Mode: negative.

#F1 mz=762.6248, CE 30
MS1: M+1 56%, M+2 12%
DOMINANT (>20%): m/z 640.5885 [C39H78NO5-],121.0294 [C7H5O2-]
INTERMEDIATE (5-20%): m/z 355.3210 [C22H43O3-],641.5951,398.3649 [C24H48NO3-],410.3649 [C25H48NO3-]
MINOR (<5%): m/z 354.3404,309.3196,253.2161,241.2166
Best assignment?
Tentative composition C46H84NO7-. RT 1002 s.

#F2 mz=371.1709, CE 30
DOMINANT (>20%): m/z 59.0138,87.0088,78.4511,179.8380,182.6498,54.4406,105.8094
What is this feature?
Tentative composition C18H27O8-. Some main peaks are unassigned, so the spectrum may be mixed. The spectrum may be mixed. RT 1002 s.

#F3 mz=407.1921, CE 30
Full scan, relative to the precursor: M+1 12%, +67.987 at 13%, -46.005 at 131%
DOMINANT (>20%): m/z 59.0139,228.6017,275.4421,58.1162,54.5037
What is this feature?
Tentative composition C18H31O10-. A better scan would help confirm this. Some main peaks are unassigned, so the spectrum may be mixed. RT 1002 s.

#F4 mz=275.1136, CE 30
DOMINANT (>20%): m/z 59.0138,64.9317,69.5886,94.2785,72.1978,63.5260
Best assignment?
Tentative composition C12H19O7-. A better scan would help confirm this. The spectrum may be mixed. RT 1002 s.

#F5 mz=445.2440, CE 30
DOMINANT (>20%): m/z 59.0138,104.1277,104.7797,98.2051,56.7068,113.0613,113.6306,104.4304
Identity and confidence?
Tentative composition C22H37O9-. Some main peaks are unassigned, so the spectrum may be mixed. The spectrum may be mixed. RT 1002 s.

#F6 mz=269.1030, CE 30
DOMINANT (>20%): m/z 143.0710 [C7H11O3-],213.1655,201.8834,72.9931 [C2HO3-]
What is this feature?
Tentative composition C13H17O6-. A better scan would help confirm this. The spectrum may be mixed. RT 1003 s.

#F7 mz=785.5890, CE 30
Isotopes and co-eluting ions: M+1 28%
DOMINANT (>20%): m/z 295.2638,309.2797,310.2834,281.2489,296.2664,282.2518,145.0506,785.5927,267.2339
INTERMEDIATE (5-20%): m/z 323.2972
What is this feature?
[M-H]- of C44H84NO8P; a weak lead is PE-NMe(18:2(9Z,12Z)/20:0), CCCCCC=CCC=CCCCCCCCC(=O)OCC(COP(=O)(O)OCCNC)OC(=O)CCCCCCCCCCCCCCCCCCC or something close to it. Class: Glycerophospholipids. The selected precursor is its M+1 isotope peak. RT 1003 s.

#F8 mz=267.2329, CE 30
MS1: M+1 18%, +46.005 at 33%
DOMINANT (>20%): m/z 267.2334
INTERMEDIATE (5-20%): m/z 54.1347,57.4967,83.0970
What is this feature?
Composition C17H31O2-; not identified further. A better scan would help confirm this. RT 1003 s.

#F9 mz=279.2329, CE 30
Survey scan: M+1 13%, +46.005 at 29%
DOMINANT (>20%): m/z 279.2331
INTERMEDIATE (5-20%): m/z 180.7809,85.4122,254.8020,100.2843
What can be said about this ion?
Composition C18H31O2-; not identified further. Possibly formed in the source. RT 1003 s.

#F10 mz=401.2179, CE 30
DOMINANT (>20%): m/z 59.0138 [C2H3O2-],57.0346 [C3H5O-],79.2473
INTERMEDIATE (5-20%): m/z 117.8060,134.7983,258.7629
What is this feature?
Composition C20H33O8-; not identified further. The spectrum may be mixed. RT 1003 s.

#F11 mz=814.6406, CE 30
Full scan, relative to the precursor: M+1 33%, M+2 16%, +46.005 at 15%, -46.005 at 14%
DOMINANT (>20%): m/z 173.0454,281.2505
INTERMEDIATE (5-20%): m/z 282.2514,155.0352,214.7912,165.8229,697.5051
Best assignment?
No formula scored well. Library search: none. RT 1003 s.

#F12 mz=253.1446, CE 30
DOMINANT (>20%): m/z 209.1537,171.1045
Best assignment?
Tentative composition C14H21O4-. A better scan would help confirm this. The spectrum may be mixed. RT 1004 s.

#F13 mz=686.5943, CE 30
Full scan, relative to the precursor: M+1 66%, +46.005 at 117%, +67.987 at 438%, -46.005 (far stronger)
DOMINANT (>20%): m/z 121.0294 [C7H5O2-],640.5895 [C39H78NO5- loss of CH2O2],283.8686,643.8104,449.4241
Which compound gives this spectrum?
Tentative composition C40H80NO7-. RT 1004 s.

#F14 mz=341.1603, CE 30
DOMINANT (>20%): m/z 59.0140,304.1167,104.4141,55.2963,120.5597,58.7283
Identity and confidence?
Composition C17H25O7-; not identified further. A better scan would help confirm this. Some main peaks are unassigned, so the spectrum may be mixed. The spectrum may be mixed. RT 1004 s.

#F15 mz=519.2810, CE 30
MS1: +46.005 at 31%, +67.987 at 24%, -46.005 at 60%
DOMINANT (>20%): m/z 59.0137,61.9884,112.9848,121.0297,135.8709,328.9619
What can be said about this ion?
Tentative composition C25H43O11-. A better scan would help confirm this. Some main peaks are unassigned, so the spectrum may be mixed. RT 1004 s.

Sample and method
Organism: Caenorhabditis elegans
MS platform: Thermo Orbitrap ID-X Tribrid
Preparation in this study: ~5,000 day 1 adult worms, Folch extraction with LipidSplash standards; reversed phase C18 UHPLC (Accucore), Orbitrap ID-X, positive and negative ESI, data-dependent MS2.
Medium: NGM plates with OP50, 51 mM NaCl
Genotype: osm-8(dr170) mutant
Time: day 1 adult
Method: negative mode lipidomics, C18
Material: whole worms (day 1 adults)
Dataset: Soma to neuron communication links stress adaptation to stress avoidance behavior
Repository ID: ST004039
